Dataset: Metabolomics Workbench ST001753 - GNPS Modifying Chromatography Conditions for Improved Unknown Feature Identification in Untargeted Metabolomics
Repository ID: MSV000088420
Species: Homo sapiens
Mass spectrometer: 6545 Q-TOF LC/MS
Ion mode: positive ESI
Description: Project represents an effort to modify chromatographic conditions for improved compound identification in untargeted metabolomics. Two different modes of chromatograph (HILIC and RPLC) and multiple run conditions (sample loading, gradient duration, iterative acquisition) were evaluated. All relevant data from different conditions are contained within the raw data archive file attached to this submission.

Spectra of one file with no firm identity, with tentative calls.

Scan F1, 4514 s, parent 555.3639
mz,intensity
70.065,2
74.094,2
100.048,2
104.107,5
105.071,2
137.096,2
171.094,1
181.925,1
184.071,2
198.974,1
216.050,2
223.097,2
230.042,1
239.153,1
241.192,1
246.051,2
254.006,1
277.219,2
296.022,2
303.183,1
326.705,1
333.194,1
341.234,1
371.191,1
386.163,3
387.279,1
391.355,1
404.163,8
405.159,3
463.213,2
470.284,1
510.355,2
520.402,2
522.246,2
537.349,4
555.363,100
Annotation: Mass differences fit H2O to 537.349. Fragments with one fitting formula: 105.071 C8H9+, 104.107 C5H14NO+, 70.065 C4H8N+. Formula: undetermined. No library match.

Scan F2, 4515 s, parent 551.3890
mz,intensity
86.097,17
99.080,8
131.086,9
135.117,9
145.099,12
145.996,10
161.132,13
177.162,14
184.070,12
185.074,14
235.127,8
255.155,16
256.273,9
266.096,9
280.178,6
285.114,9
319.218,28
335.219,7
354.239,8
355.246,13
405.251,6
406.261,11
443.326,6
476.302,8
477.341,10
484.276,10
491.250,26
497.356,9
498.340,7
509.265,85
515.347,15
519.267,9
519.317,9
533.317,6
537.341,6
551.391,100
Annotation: Mass differences fit 3 H2O to 497.356. Fragments with one fitting formula: 161.132 C12H17+, 135.117 C10H15+, 131.086 C10H11+, 86.097 C5H12N+. Formula: undetermined. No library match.

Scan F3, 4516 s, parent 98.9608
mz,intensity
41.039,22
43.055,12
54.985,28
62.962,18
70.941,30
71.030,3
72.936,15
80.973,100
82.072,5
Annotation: Reads as inorganic or metal-containing ion. Estimated probability 0.80.

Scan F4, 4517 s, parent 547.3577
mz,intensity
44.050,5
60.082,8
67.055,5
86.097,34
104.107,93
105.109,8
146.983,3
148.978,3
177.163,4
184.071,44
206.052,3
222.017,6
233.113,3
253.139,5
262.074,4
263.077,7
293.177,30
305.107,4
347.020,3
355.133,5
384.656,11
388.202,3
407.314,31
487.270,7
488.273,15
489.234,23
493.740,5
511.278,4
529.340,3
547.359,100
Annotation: Fragments with one fitting formula: 104.107 C5H14NO+, 86.097 C5H12N+, 67.055 C5H7+, 44.050 C2H6N+. Formula: undetermined. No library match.

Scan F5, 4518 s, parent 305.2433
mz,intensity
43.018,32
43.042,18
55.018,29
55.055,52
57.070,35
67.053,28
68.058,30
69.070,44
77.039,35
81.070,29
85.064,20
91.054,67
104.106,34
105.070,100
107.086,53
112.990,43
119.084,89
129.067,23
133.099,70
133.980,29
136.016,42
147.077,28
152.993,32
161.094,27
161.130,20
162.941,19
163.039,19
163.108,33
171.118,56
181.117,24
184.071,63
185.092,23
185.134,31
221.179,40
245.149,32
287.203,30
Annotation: Fragments with one fitting formula: 105.070 C8H9+, 104.106 C5H14NO+, 91.054 C7H7+, 81.070 C6H9+, 77.039 C6H5+, 69.070 C5H9+, 57.070 C4H9+, 55.055 C4H7+, 55.018 C3H3O+, 43.018 C2H3O+. Formula: undetermined. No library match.

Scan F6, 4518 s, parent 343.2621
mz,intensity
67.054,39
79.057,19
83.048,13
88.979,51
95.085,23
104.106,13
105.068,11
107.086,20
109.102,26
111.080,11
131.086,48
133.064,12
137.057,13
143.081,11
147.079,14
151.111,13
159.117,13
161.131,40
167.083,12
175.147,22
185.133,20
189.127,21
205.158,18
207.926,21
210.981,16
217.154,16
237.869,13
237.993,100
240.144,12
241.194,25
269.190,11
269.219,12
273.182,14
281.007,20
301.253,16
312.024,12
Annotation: Fragments with one fitting formula: 159.117 C12H15+, 131.086 C10H11+, 109.102 C8H13+, 107.086 C8H11+, 104.106 C5H14NO+, 67.054 C5H7+. Formula: undetermined. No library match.

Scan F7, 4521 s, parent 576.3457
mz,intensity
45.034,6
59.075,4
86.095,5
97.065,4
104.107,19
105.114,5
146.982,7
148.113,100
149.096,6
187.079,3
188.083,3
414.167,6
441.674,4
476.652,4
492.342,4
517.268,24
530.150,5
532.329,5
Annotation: Mass differences fit C3H9N to 517.268. Fragments with one fitting formula: 148.113 C10H14N+, 104.107 C5H14NO+, 45.034 C2H5O+. Formula: undetermined. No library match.

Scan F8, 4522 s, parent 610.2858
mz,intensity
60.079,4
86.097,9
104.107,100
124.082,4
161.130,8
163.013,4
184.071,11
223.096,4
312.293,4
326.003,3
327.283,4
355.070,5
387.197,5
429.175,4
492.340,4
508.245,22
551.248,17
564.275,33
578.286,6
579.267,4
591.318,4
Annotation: Fragments with one fitting formula: 104.107 C5H14NO+, 86.097 C5H12N+. Formula: undetermined. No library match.

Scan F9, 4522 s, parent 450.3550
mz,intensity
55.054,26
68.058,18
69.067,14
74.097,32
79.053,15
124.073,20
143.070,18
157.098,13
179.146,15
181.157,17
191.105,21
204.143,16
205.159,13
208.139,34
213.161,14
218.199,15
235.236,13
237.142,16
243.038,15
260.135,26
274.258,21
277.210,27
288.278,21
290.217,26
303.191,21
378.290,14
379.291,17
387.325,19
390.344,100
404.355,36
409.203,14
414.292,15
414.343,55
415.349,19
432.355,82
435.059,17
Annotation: Fragments with one fitting formula: 74.097 C4H12N+, 55.054 C4H7+. Formula: undetermined. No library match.

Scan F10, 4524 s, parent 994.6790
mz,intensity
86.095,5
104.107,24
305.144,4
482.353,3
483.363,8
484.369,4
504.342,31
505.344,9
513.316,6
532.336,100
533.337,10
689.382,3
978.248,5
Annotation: Fragments with one fitting formula: 104.107 C5H14NO+, 86.095 C5H12N+. Formula: undetermined. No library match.

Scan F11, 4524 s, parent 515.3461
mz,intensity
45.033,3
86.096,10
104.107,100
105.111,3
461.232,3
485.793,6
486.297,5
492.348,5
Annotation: Fragments with one fitting formula: 104.107 C5H14NO+, 86.096 C5H12N+. Formula: undetermined. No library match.

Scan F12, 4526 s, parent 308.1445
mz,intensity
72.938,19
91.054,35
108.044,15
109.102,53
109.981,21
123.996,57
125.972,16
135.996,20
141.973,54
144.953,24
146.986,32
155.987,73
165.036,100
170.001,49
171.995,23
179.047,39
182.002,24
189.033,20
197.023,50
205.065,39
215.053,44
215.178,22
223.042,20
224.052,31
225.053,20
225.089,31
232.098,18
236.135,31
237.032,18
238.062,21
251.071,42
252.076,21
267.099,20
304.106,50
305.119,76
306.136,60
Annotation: Fragments with one fitting formula: 109.102 C8H13+, 91.054 C7H7+. Formula: undetermined. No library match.

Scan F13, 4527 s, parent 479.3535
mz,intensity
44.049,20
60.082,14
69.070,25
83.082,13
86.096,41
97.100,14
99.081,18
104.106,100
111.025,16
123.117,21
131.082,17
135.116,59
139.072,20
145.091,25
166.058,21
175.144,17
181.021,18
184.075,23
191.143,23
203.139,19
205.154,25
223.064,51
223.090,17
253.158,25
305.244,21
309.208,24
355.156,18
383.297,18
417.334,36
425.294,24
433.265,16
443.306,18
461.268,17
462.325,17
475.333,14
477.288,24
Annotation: Mass differences fit NH3 to 462.325. Fragments with one fitting formula: 123.117 C9H15+, 104.106 C5H14NO+, 99.081 C6H11O+, 97.100 C7H13+, 86.096 C5H12N+, 69.070 C5H9+, 44.049 C2H6N+. Formula: undetermined. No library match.

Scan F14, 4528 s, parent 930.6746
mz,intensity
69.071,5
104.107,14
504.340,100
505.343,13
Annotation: Fragments with one fitting formula: 104.107 C5H14NO+, 69.071 C5H9+. Formula: undetermined. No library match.

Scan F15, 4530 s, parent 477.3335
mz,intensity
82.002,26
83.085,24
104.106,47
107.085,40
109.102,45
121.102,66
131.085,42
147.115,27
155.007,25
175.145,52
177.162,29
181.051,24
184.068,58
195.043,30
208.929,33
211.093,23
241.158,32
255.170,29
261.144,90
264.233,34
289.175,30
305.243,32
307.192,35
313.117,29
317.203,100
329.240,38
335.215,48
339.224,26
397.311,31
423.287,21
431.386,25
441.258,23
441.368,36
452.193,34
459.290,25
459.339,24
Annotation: Fragments with one fitting formula: 131.085 C10H11+, 121.102 C9H13+, 109.102 C8H13+, 104.106 C5H14NO+, 83.085 C6H11+. Formula: undetermined. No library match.

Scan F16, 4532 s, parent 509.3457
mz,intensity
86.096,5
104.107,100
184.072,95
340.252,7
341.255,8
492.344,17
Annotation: Fragments with one fitting formula: 104.107 C5H14NO+, 86.096 C5H12N+. Formula: undetermined. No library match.
